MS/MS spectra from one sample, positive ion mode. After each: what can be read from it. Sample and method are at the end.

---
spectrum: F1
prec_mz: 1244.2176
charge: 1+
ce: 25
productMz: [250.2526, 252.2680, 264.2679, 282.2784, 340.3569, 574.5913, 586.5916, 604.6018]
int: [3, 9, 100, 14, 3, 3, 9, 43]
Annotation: The ion is C80H159N2O6+. Retention 801 s.

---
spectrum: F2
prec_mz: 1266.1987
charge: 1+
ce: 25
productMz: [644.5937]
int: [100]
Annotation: The ion is C80H158N2NaO6+. This ion alone may not settle the call. Some main peaks are unassigned, so the spectrum may be mixed. Retention 801 s.

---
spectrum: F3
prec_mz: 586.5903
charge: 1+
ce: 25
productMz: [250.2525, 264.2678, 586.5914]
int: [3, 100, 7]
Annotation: Tentative composition C40H76NO+. This ion alone may not settle the call. Retention 801 s.

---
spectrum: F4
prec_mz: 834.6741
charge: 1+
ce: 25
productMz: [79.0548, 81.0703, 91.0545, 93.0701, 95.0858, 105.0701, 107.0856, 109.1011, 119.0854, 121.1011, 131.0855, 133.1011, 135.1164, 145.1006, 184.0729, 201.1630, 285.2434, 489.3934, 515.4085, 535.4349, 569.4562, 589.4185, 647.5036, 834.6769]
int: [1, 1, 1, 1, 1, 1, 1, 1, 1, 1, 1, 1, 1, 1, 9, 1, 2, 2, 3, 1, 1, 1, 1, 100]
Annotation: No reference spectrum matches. No formula scored well. By mass alone: 135.1164 C10H15+, 133.1011 C10H13+, 131.0855 C10H11+, 121.1011 C9H13+, 119.0854 C9H11+, 109.1011 C8H13+, 107.0856 C8H11+, 105.0701 C8H9+, 95.0858 C7H11+, 93.0701 C7H9+, 91.0545 C7H7+, 81.0703 C6H9+, 79.0548 C6H7+. Retention 802 s.

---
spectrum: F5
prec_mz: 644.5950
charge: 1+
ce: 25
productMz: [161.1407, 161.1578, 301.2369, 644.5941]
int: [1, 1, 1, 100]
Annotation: Tentatively the lipid Cer 40:1;O2 (C40H79NO3, [M+Na]+). This ion alone may not settle the call. Estimated probability 0.51. Retention 804 s.

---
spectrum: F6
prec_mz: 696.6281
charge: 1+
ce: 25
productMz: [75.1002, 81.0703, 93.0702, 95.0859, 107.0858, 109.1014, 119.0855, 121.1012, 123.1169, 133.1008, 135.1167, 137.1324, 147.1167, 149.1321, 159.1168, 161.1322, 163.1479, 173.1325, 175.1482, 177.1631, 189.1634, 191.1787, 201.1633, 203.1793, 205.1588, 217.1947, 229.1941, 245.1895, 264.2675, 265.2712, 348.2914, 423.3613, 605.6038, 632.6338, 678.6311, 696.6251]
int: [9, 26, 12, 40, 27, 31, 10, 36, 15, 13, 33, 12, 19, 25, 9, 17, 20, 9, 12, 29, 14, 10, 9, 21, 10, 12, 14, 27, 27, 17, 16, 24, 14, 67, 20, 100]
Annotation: Tentative composition C44H83NNaO3+. This ion alone may not settle the call. Estimated probability 0.83. Retention 805 s.
Fragment ions: 696.6251 = C44H83NNaO3+ (precursor) | 605.6038 = C44H77+ loss of H6NNaO3 | 423.3613 = C28H48NaO+ | 348.2914 = C22H38NO2+ | 264.2675 = C16H35NNa+ | 245.1895 = C17H25O+ | 217.1947 = C16H25+ | 205.1588 = C14H21O+ | 203.1793 = C15H23+ | 201.1633 = C15H21+ | 189.1634 = C14H21+ | 175.1482 = C13H19+ | 173.1325 = C13H17+ | 163.1479 = C12H19+ | 161.1322 = C12H17+ | 159.1168 = C12H15+ | 149.1321 = C11H17+ | 147.1167 = C11H15+ | 137.1324 = C10H17+ | 135.1167 = C10H15+ | 133.1008 = C10H13+ | 123.1169 = C9H15+ | 121.1012 = C9H13+ | 119.0855 = C9H11+ | 109.1014 = C8H13+ | 107.0858 = C8H11+ | 95.0859 = C7H11+ | 93.0702 = C7H9+ | 81.0703 = C6H9+

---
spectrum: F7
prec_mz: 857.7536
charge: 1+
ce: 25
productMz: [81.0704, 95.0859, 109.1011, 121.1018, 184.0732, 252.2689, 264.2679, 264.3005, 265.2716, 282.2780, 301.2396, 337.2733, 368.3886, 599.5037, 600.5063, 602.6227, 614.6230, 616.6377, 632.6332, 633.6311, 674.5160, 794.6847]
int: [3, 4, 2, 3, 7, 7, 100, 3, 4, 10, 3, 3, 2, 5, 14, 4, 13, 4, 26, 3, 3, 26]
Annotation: The ion is C50H101N2O8+. Retention 805 s.

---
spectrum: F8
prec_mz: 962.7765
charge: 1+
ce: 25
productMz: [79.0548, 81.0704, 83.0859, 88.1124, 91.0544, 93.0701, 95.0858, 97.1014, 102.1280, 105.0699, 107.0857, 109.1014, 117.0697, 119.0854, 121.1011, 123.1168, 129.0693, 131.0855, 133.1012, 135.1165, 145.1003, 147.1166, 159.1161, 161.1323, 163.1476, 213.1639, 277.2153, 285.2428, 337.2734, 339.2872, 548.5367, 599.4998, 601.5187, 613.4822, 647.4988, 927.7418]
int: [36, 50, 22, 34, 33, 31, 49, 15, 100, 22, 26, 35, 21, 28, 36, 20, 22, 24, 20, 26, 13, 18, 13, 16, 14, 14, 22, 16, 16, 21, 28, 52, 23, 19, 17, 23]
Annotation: Tentative composition C59H105NNaO7+. This ion alone may not settle the call. Estimated probability 0.86. Retention 805 s.
Fragment ions: 599.4998 = C37H68NaO4+ | 548.5367 = C34H71NNaO2+ | 339.2872 = C19H40NaO3+ | 285.2428 = C17H33O3+ | 277.2153 = C16H30NaO2+ | 213.1639 = C16H21+ | 163.1476 = C12H19+ | 161.1323 = C12H17+ | 147.1166 = C11H15+ | 135.1165 = C10H15+ | 133.1012 = C10H13+ | 131.0855 = C10H11+ | 129.0693 = C10H9+ | 123.1168 = C9H15+ | 121.1011 = C9H13+ | 119.0854 = C9H11+ | 117.0697 = C9H9+ | 109.1014 = C8H13+ | 107.0857 = C8H11+ | 105.0699 = C8H9+ | 102.1280 = C6H16N+ | 97.1014 = C7H13+ | 95.0858 = C7H11+ | 93.0701 = C7H9+ | 91.0544 = C7H7+ | 88.1124 = C5H14N+ | 83.0859 = C6H11+ | 81.0704 = C6H9+ | 79.0548 = C6H7+

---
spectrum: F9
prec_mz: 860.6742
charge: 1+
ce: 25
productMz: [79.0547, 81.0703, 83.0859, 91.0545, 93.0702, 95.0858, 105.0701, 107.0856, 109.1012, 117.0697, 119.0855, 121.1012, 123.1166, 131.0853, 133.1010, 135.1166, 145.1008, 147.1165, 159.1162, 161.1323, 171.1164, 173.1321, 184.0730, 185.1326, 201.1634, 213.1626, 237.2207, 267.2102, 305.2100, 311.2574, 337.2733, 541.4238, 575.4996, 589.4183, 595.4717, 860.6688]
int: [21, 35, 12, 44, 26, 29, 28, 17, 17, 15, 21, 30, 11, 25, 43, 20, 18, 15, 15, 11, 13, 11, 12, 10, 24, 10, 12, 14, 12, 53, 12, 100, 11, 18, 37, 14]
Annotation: The ion is C55H90NO6+. Estimated probability 1.00. Retention 806 s.
Fragment ions: 860.6688 = C55H90NO6+ (precursor) | 595.4717 = C39H63O4+ | 337.2733 = C21H37O3+ | 311.2574 = C19H35O3+ | 267.2102 = C20H27+ | 201.1634 = C15H21+ | 185.1326 = C14H17+ | 184.0730 = C9H12O4+• | 173.1321 = C13H17+ | 171.1164 = C13H15+ | 161.1323 = C12H17+ | 159.1162 = C12H15+ | 147.1165 = C11H15+ | 145.1008 = C11H13+ | 135.1166 = C10H15+ | 133.1010 = C10H13+ | 131.0853 = C10H11+ | 123.1166 = C9H15+ | 121.1012 = C9H13+ | 119.0855 = C9H11+ | 117.0697 = C9H9+ | 109.1012 = C8H13+ | 107.0856 = C8H11+ | 105.0701 = C8H9+ | 95.0858 = C7H11+ | 93.0702 = C7H9+ | 91.0545 = C7H7+ | 83.0859 = C6H11+ | 81.0703 = C6H9+ | 79.0547 = C6H7+

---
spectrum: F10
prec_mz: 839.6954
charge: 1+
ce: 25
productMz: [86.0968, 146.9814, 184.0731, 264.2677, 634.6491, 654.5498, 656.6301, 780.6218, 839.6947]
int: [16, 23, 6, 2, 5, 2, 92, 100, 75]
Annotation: Tentative composition C47H97N2NaO6P+. Likely class: Sphingolipids. Estimated probability 0.80. Retention 807 s.
Fragment ions: 839.6947 = C47H97N2NaO6P+ (precursor) | 634.6491 = C42H84NO2+ | 146.9814 = C2H5NaO4P+ | 86.0968 = C5H12N+

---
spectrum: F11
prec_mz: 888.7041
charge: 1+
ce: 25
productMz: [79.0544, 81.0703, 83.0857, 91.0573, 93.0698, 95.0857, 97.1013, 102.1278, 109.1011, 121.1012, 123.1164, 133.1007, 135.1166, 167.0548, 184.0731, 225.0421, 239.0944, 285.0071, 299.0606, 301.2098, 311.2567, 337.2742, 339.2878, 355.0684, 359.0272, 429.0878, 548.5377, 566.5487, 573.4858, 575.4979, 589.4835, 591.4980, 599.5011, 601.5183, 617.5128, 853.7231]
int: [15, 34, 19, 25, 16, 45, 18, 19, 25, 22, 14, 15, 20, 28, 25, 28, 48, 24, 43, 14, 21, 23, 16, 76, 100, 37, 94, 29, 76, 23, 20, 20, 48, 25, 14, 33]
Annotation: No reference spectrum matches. No formula scored well. By mass alone: 135.1166 C10H15+, 123.1164 C9H15+, 121.1012 C9H13+, 109.1011 C8H13+, 102.1278 C6H16N+, 97.1013 C7H13+, 95.0857 C7H11+, 93.0698 C7H9+, 83.0857 C6H11+, 81.0703 C6H9+, 79.0544 C6H7+. Retention 807 s.

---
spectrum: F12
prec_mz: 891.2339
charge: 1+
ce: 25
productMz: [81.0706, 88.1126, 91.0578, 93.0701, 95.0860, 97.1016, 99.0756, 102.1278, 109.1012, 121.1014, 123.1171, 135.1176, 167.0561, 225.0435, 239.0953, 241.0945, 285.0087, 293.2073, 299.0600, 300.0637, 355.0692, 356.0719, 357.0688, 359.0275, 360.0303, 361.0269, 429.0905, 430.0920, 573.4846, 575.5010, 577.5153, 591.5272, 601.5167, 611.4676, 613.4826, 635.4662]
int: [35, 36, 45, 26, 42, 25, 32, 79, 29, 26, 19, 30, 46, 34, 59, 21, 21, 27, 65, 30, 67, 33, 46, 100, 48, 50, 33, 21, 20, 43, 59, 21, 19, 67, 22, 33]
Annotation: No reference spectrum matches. No formula scored well. By mass alone: 135.1176 C10H15+, 123.1171 C9H15+, 121.1014 C9H13+, 109.1012 C8H13+, 102.1278 C6H16N+, 97.1016 C7H13+, 95.0860 C7H11+, 93.0701 C7H9+, 88.1126 C5H14N+, 81.0706 C6H9+. Retention 807 s.

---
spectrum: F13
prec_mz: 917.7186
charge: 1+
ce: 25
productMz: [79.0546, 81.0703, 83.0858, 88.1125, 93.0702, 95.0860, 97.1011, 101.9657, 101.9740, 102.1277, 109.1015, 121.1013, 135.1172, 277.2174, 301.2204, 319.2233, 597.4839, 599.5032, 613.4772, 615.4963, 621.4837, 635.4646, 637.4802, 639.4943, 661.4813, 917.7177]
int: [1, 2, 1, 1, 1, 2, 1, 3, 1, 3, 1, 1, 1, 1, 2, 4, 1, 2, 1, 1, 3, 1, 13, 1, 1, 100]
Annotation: Tentative composition C57H98NaO7+. Retention 808 s.
Fragment ions: 917.7177 = C57H98NaO7+ (precursor) | 661.4813 = C41H66NaO5+ | 637.4802 = C39H66NaO5+ | 635.4646 = C39H64NaO5+ | 615.4963 = C37H68NaO5+ | 597.4839 = C37H66NaO4+ | 277.2174 = C18H29O2+ | 135.1172 = C10H15+ | 121.1013 = C9H13+ | 109.1015 = C8H13+ | 95.0860 = C7H11+ | 93.0702 = C7H9+ | 83.0858 = C6H11+ | 81.0703 = C6H9+ | 79.0546 = C6H7+

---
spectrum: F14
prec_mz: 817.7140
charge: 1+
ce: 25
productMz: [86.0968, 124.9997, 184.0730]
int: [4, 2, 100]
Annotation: Ion C47H98N2O6P+, likely [M+H]+ of C47H97N2O6P; structure open. Estimated probability 0.89. Retention 808 s.
Fragment ions: 184.0730 = C5H15NO4P+

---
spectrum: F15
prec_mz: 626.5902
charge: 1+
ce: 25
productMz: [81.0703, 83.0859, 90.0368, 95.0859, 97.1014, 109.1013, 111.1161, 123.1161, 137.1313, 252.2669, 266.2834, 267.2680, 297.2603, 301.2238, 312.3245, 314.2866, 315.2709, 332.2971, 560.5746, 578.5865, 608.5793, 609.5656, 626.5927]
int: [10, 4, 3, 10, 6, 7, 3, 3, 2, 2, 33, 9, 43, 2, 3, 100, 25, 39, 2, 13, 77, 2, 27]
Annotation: Ion C39H80NO2S+, likely [M+H]+ of C39H79NO2S; structure open. Retention 809 s.

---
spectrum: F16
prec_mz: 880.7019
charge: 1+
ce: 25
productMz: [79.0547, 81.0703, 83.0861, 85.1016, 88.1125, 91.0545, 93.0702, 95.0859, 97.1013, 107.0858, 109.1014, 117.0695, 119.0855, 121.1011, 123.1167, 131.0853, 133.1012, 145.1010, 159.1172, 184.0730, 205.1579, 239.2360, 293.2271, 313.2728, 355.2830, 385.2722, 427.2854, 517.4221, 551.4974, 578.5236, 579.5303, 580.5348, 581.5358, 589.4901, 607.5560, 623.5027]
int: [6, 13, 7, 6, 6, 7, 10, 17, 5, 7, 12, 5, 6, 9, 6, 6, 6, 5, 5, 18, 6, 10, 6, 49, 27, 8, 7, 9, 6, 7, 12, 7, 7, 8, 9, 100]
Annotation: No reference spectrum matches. No formula scored well. By mass alone: 145.1010 C11H13+, 133.1012 C10H13+, 131.0853 C10H11+, 123.1167 C9H15+, 121.1011 C9H13+, 119.0855 C9H11+, 117.0695 C9H9+, 109.1014 C8H13+, 107.0858 C8H11+, 97.1013 C7H13+, 95.0859 C7H11+, 93.0702 C7H9+, 91.0545 C7H7+, 88.1125 C5H14N+, 85.1016 C6H13+, 83.0861 C6H11+, 81.0703 C6H9+, 79.0547 C6H7+. Retention 810 s.

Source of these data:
MS platform: Thermo Q Exactive Plus Orbitrap
Run details: run type: pooled QC; method: positive mode, reversed phase C18; chromatography: Reversed phase; ACQUITY UPLC CSH C18 (100 x 2.1mm,1.7um); material: Liver
Study: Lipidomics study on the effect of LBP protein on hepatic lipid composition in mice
